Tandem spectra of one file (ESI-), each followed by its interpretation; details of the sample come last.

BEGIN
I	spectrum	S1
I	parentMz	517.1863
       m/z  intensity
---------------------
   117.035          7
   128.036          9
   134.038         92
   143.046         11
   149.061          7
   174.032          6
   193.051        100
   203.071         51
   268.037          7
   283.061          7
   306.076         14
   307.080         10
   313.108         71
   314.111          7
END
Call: Best ion formula, uncertain: C30H29O8-. Confidence 0.87. CE 27.5.
Peak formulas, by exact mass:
- m/z 313.108 C18H17O5-
- m/z 283.061 C16H11O5-
- m/z 203.071 C12H11O3-
- m/z 193.051 C10H9O4-
- m/z 149.061 C9H9O2-
- m/z 134.038 C8H6O2-•
- m/z 117.035 C8H5O-

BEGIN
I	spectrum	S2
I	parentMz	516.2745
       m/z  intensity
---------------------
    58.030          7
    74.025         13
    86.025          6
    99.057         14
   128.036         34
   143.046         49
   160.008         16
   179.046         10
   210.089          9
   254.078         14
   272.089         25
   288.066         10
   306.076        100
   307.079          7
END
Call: Likely formula C24H43N3O7S ([M-H]-, ion C24H42N3O7S-). Likely class: Carboxylic acids and derivatives. Confidence 0.81. CE 27.5.
Peak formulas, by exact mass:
- m/z 306.076 C10H16N3O6S-
- m/z 288.066 C10H14N3O5S-
- m/z 272.089 C10H14N3O6-
- m/z 254.078 C10H12N3O5-
- m/z 210.089 C9H12N3O3-
- m/z 179.046 C8H7N2O3-
- m/z 160.008 C5H6NO3S-
- m/z 143.046 C5H7N2O3-
- m/z 128.036 C5H6NO3-
- m/z 99.057 C4H7N2O-
- m/z 86.025 C3H4NO2-
- m/z 74.025 C2H4NO2-
- m/z 58.030 C2H4NO-

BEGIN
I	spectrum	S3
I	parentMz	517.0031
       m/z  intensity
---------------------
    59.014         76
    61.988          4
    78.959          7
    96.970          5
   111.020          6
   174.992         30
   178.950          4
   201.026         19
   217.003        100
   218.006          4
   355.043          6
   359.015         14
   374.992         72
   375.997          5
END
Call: Fragments with one fitting formula: 111.020 C4H3N2O2-, 59.014 C2H3O2-. CE 27.5.

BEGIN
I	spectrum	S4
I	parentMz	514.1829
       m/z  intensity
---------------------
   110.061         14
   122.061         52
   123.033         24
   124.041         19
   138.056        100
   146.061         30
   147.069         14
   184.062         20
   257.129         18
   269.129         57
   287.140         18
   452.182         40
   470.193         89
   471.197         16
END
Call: Candidate ion formulas, none certain: C25H28N3O9-, score 0.31. Mass differences fit CO2 to 470.193. Fragments with one fitting formula: 138.056 C7H8NO2-, 124.041 C6H6NO2-, 122.061 C7H8NO-, 110.061 C6H8NO-. CE 27.5.

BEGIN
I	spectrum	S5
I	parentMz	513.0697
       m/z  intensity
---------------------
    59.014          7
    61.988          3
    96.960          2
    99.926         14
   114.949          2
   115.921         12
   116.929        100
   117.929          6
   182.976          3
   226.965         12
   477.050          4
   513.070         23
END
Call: Reads as inorganic or metal-containing ion. Confidence 0.80. CE 27.5.

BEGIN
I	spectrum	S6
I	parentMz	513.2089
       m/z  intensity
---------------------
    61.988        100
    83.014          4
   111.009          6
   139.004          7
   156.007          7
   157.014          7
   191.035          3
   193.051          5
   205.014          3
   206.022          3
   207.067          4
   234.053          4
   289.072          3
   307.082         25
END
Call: Candidate ion formulas, none certain: C23H33N2O11-, score 0.54. If C23H33N2O11-: fragments: 307.082 C15H15O7-, 207.067 C11H11O4-, 193.051 C10H9O4-, 157.014 C6H5O5-, 111.009 C5H3O3-, 83.014 C4H3O2-. CE 27.5.

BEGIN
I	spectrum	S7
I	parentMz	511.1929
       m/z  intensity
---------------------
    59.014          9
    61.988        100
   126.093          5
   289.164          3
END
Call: Fragments with one fitting formula: 126.093 C7H12NO-, 59.014 C2H3O2-. CE 27.5.

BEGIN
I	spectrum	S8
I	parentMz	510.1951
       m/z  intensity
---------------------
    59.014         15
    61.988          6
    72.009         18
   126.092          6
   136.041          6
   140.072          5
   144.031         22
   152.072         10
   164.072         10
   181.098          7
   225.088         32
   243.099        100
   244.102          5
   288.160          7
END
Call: Candidate ion formulas, none certain: C19H32N3O13-, score 0.11. Fragments with one fitting formula: 152.072 C8H10NO2-, 144.031 C5H6NO4-, 126.092 C7H12NO-, 72.009 C2H2NO2-, 59.014 C2H3O2-. CE 27.5.

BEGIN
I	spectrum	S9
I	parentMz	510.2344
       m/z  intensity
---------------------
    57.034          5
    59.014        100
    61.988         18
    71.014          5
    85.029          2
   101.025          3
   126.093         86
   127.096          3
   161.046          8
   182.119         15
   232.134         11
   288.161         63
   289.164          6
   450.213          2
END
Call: Candidate ion formulas, none certain: C25H36NO10-, score 0.90. If C25H36NO10-: fragments: 288.161 C17H22NO3-, 232.134 C14H18NO2-, 182.119 C10H16NO2-, 161.046 C6H9O5-, 126.093 C7H12NO-, 71.014 C3H3O2-, 59.014 C2H3O2-, 57.034 C3H5O-. CE 27.5.

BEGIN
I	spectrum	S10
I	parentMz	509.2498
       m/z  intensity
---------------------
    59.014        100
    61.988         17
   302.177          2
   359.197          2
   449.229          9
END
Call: Candidate ion formulas, none certain: C25H37N2O9-, score 0.70. If C25H37N2O9-: peaks explained: 449.229 C23H33N2O7-, 59.014 C2H3O2-. CE 27.5.

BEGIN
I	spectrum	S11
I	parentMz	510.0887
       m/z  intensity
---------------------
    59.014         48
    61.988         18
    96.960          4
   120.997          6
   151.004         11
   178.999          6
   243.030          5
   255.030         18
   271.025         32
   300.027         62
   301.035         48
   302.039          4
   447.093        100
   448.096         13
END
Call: Best ion formula, uncertain: C21H20NO14-. Confidence 0.58. CE 27.5.
Peak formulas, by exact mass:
- m/z 301.035 C15H9O7-
- m/z 300.027 C15H8O7-•
- m/z 243.030 C13H7O5-
- m/z 59.014 C2H3O2-

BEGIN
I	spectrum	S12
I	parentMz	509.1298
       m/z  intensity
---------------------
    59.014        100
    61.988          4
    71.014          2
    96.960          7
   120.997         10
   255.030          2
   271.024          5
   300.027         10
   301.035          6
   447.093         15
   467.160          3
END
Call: Best ion formula, uncertain: C23H25O13-. Confidence 0.84. CE 27.5.
Peak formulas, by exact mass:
- m/z 447.093 C21H19O11- (C2H6O2 lost)
- m/z 301.035 C15H9O7-
- m/z 300.027 C15H8O7-•
- m/z 59.014 C2H3O2-

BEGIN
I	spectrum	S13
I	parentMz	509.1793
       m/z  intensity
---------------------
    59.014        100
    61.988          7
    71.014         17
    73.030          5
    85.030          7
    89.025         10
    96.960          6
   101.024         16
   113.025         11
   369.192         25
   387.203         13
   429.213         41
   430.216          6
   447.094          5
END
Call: Mass differences fit HPO3 to 429.213. Fragments with one fitting formula: 113.025 C5H5O3-, 101.024 C4H5O3-, 89.025 C3H5O3-, 85.030 C4H5O2-, 73.030 C3H5O2-, 71.014 C3H3O2-, 59.014 C2H3O2-. CE 27.5.

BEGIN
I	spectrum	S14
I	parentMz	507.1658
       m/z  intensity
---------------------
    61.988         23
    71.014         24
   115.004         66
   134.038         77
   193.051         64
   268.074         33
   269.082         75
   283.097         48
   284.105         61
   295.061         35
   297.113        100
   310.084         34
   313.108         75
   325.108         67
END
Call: Candidate ion formulas, none certain: C28H27O9-, score 0.88. If C28H27O9-: assigned ions: 325.108 C19H17O5-, 313.108 C18H17O5-, 297.113 C18H17O4-, 295.061 C17H11O5-, 283.097 C17H15O4-, 269.082 C16H13O4-, 193.051 C10H9O4-, 115.004 C4H3O4-, 71.014 C3H3O2-. CE 27.5.

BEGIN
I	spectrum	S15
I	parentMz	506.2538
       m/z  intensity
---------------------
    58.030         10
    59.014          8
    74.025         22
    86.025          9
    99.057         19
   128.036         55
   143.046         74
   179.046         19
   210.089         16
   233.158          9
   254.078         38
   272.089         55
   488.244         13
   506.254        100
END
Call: Best ion formula, uncertain: C22H40N3O8S-. Likely class: Carboxylic acids and derivatives. Confidence 0.70. CE 27.5.
Candidates, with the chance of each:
- 0.15 S-Decylglutathione, CCCCCCCCCCSCC(NC(=O)CCC(N)C(=O)O)C(=O)NCC(=O)O as [M+CH3COO]-
- 0.03 CCCCCCCCCCCSCC(NC(=O)CCC(N)C(=O)O)C(=O)NCC(=O)O as [M+HCOO]- (in silico)
- 0.82 none of these
Peak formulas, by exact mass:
- m/z 506.254 C22H40N3O8S- precursor
- m/z 488.244 C22H38N3O7S- (H2O lost)
- m/z 272.089 C10H14N3O6-
- m/z 254.078 C10H12N3O5-
- m/z 233.158 C12H25O2S-
- m/z 210.089 C9H12N3O3-
- m/z 179.046 C8H7N2O3-
- m/z 143.046 C5H7N2O3-
- m/z 128.036 C5H6NO3-
- m/z 99.057 C4H7N2O-
- m/z 86.025 C3H4NO2-
- m/z 74.025 C2H4NO2-
- m/z 59.014 C2H3O2-
- m/z 58.030 C2H4NO-

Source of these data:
Species named by the depositors: Coriandrum sativum
Acquired on: Q Exactive
Data set: Reference metabolome of Coriandrum sativum, several tissues, redundant spectra removed
